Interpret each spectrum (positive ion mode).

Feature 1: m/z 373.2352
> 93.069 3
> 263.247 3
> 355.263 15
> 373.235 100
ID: Tentative composition C21H34NaO4+. A better scan would help confirm this. Retention 254 s.

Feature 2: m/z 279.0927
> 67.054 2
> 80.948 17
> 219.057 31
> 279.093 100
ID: Tentative composition C18H16OP+. A better scan would help confirm this. Retention 286 s.

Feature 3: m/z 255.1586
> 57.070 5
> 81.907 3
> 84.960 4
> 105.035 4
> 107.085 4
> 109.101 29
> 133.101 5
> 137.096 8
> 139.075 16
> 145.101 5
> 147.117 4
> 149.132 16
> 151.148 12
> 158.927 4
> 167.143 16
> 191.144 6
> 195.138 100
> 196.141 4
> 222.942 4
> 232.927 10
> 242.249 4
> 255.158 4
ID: C14H23O4+; most likely C14H22O4 as [M+H]+. No structure assigned. Confidence 0.87. Retention 286 s.
Peaks: 255.158: C14H23O4+ precursor; 195.138: C12H19O2+ (loss of C2H4O2); 191.144: C13H19O+ (loss of CH2O2 + H2O); 167.143: C11H19O+ (loss of C3H4O3); 151.148: C11H19+; 149.132: C11H17+; 145.101: C11H13+; 139.075: C8H11O2+; 137.096: C9H13O+; 133.101: C10H13+; 109.101: C8H13+; 57.070: C4H9+

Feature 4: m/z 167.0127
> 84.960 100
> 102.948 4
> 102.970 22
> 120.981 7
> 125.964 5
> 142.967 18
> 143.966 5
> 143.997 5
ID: Likely inorganic or metal-containing ion. Confidence 0.80. Retention 301 s.

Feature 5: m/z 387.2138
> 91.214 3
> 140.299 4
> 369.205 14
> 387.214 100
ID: Tentative composition C21H32NaO5+. A better scan would help confirm this. Retention 274 s.

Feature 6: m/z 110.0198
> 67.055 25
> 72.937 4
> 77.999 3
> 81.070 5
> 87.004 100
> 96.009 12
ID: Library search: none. Formula: undetermined. Retention 281 s.

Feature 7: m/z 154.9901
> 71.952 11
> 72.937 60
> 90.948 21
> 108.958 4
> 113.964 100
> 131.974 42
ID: Likely inorganic or metal-containing ion. Confidence 0.80. Retention 250 s.

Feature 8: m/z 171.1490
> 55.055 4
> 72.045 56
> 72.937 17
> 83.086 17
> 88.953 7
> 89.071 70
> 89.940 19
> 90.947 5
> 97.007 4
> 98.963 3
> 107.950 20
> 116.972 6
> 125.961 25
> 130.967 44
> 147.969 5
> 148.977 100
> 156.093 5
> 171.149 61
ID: Tentative composition C9H19N2O+. Retention 293 s.

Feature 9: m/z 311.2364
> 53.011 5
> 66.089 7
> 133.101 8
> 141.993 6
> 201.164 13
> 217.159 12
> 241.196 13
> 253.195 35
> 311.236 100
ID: Tentative composition C22H31O+. Confidence 0.84. Retention 269 s.
Peaks: 311.236: C22H31O+ precursor; 253.195: C19H25+ (loss of C3H6O); 217.159: C15H21O+ (loss of C7H10); 201.164: C15H21+; 133.101: C10H13+
Chance of each structure: CC12CCC(=O)C=C1CCC1C2CCC2(C)C(OC3CC3)CCC12 as [M+H-H2O]+ 7%; CC(=O)CC1CCC2C3CC=C4C=CCCC4(C)C3=CCC12C as [M+H]+ 3%; CC#CCC1=CCC2C3CCC4=C(CCC(O)C4)C3CCC12C as [M+H]+ 3%; none of these 87%

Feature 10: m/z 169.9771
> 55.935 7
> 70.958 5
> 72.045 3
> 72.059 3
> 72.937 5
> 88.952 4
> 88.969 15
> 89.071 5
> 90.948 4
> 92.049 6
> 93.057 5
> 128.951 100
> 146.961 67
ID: Likely inorganic or metal-containing ion. Confidence 0.80. Retention 287 s.

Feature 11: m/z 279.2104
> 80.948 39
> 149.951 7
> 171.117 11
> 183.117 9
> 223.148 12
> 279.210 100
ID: Tentative composition C21H27+. A better scan would help confirm this. Retention 250 s.

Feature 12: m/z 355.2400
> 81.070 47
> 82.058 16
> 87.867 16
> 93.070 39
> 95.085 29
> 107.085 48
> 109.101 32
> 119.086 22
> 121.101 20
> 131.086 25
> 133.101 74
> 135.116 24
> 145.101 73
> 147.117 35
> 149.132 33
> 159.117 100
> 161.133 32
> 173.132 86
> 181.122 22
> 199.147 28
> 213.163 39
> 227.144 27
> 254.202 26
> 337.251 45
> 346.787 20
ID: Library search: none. Formula: undetermined. Fragments with one fitting formula: 173.132 C13H17+, 159.117 C12H15+, 149.132 C11H17+, 147.117 C11H15+, 145.101 C11H13+, 135.116 C10H15+, 133.101 C10H13+, 131.086 C10H11+, 121.101 C9H13+, 119.086 C9H11+, 109.101 C8H13+, 107.085 C8H11+, 95.085 C7H11+, 93.070 C7H9+, 81.070 C6H9+. Retention 279 s.

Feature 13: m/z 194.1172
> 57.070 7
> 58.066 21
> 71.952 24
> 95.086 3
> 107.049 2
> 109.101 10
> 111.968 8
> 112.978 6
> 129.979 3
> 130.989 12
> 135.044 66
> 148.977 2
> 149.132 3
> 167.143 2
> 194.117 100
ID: C11H16NO2+; most likely C11H16NO2 as [M]+. No structure assigned. Confidence 0.79. Retention 288 s.
Peaks: 194.117: C11H16NO2+ precursor; 135.044: C8H7O2+ (loss of C3H9N); 109.101: C8H13+ (loss of C3H3NO2); 58.066: C3H8N+; 57.070: C4H9+
Chance of each structure for C11H16NO2 [M]+: (4-carboxyphenyl)methyl-trimethylazanium, C[N+](C)(C)Cc1ccc(C(=O)O)cc1 48%; (3-carboxyphenyl)methyl-trimethylazanium, C[N+](C)(C)Cc1cccc(C(=O)O)c1 3%; none of these 49%

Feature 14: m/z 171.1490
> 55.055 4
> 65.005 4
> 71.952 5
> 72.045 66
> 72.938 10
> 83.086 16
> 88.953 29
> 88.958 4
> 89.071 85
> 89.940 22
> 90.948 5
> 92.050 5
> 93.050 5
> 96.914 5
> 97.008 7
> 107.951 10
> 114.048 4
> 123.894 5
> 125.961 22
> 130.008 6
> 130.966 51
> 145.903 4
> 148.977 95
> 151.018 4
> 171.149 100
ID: Tentative composition C9H19N2O+. Retention 258 s.

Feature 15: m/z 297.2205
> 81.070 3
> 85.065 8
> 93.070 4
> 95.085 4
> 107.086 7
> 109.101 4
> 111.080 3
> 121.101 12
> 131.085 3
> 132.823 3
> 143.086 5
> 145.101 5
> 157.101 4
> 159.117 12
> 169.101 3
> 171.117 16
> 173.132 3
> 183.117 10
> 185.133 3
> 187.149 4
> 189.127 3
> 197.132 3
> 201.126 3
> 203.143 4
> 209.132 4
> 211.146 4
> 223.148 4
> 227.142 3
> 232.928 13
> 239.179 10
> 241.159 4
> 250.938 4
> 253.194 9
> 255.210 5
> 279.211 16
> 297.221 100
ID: Tentative composition C21H29O+. Confidence 0.59. Retention 287 s.
Peaks: 297.221: C21H29O+ precursor; 279.211: C21H27+ (loss of H2O); 255.210: C19H27+ (loss of C2H2O); 253.194: C19H25+ (loss of C2H4O); 241.159: C17H21O+ (loss of C4H8); 239.179: C18H23+ (loss of C3H6O); 227.142: C16H19O+ (loss of C5H10); 223.148: C17H19+ (loss of C4H10O); 209.132: C16H17+ (loss of C5H12O); 203.143: C14H19O+ (loss of C7H10); 197.132: C15H17+; 189.127: C13H17O+; 187.149: C14H19+; 185.133: C14H17+; 183.117: C14H15+; 173.132: C13H17+; 171.117: C13H15+; 169.101: C13H13+; 159.117: C12H15+; 157.101: C12H13+; 145.101: C11H13+; 143.086: C11H11+; 131.085: C10H11+; 121.101: C9H13+; 111.080: C7H11O+; 109.101: C8H13+; 107.086: C8H11+; 95.085: C7H11+; 93.070: C7H9+; 85.065: C5H9O+; 81.070: C6H9+

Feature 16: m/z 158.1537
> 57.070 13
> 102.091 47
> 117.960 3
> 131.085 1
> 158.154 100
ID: C9H20NO+; most likely C9H19NO as [M+H]+. No structure assigned. A better scan would help confirm this. Confidence 0.92. Retention 274 s.
Peaks: 158.154: C9H20NO+ precursor; 102.091: C5H12NO+ (loss of C4H8); 57.070: C4H9+

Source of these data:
Species: Rattus
MS platform: Q Exactive
Study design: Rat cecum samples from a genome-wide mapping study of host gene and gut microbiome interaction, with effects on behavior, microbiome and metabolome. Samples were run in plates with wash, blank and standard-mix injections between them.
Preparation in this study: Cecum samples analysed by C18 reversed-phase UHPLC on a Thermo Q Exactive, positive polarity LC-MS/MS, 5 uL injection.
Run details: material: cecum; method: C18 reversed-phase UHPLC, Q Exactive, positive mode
Study: SEED - Rat Cecum
